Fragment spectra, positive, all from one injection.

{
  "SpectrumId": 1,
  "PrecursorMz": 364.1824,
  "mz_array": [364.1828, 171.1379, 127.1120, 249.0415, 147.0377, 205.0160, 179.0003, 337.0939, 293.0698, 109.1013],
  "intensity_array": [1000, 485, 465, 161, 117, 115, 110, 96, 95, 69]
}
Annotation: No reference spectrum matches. No confident formula. tR 5.0 min.

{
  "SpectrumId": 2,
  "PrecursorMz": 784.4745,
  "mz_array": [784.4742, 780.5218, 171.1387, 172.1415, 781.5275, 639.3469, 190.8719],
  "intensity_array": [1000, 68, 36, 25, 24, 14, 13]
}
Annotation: Ion formula probably C36H72NaO16+. What was isolated is the M+1 isotope of that ion. tR 5.1 min.

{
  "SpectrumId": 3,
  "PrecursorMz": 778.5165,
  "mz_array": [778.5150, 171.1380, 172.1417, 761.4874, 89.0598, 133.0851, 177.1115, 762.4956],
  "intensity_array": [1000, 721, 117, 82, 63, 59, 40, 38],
  "ion": ["C36H76NO16+ (precursor)", "C10H19O2+ (piece *CCOC(=O)CCCCCCC)", "", "C36H73O16+", "C4H9O2+ (piece *CCOCCO)", "C6H13O3+ (piece *CCOCCOCCO)", "C8H17O4+ (piece *CCOCCOCCOCCO)", ""]
}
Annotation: [M+NH4]+ of C36H72O16, probably CCCCCCCC(=O)OCCOCCOCCOCCOCCOCCOCCOCCOCCOCCOCCOCCOCCOCCO. Likely class: Fatty Acyls. tR 5.0 min.
Chance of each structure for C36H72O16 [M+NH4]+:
- CCCCCCCC(=O)OCCOCCOCCOCCOCCOCCOCCOCCOCCOCCOCCOCCOCCOCCO (0.72)
- CCCCC(CC)C(=O)OCCOCCOCCOCCOCCOCCOCCOCCOCCOCCOCCOCCOCCOCCO (0.04)
- none of these (0.24)

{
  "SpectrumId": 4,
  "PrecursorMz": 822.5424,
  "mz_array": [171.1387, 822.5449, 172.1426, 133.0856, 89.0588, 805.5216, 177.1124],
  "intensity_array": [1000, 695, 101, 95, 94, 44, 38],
  "ion": ["C10H19O2+ (piece *CCOC(=O)CCCCCCC)", "C38H80NO17+ (precursor)", "", "C6H13O3+ (piece *CCOCCOCCO)", "C4H9O2+ (piece *CCOCCO)", "", ""]
}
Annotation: [M+NH4]+ of C38H76O17, probably CCCCCCCC(=O)OCCOCCOCCOCCOCCOCCOCCOCCOCCOCCOCCOCCOCCOCCOCCO. Likely class: Fatty Acyls. tR 5.1 min.
Chance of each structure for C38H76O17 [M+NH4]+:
- CCCCCCCC(=O)OCCOCCOCCOCCOCCOCCOCCOCCOCCOCCOCCOCCOCCOCCOCCO (0.73)
- CCCCC(CC)C(=O)OCCOCCOCCOCCOCCOCCOCCOCCOCCOCCOCCOCCOCCOCCOCCO (0.04)
- none of these (0.23)

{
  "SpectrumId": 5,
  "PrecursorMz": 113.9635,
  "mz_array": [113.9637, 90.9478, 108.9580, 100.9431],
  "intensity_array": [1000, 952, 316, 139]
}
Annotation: Likely iron adduct ion: FeC2H4NO+. tR 5.0 min.

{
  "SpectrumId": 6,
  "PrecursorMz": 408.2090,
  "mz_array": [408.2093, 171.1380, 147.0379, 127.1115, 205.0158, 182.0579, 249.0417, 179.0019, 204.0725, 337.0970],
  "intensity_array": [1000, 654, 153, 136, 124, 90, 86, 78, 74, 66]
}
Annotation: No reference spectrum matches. No confident formula. tR 5.0 min.

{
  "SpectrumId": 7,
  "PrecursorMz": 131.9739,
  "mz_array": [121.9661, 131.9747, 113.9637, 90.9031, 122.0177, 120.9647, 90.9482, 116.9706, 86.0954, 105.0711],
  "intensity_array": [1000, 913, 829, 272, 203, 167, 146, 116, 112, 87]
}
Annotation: Likely inorganic or metal-containing ion. tR 5.0 min.

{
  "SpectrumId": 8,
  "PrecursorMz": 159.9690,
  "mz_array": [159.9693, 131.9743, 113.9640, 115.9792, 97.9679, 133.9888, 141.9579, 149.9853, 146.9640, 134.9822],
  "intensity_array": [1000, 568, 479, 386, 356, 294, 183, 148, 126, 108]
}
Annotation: Likely inorganic or metal-containing ion. tR 5.0 min.

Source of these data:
Source: Homo sapiens
Instrument: maXis
Preparation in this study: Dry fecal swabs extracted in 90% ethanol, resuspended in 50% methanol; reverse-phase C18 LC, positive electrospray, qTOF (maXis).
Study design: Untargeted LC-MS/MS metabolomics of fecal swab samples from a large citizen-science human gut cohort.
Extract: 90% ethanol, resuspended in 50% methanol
Material: feces
Data set: AmericanGut3K dataset
Accession: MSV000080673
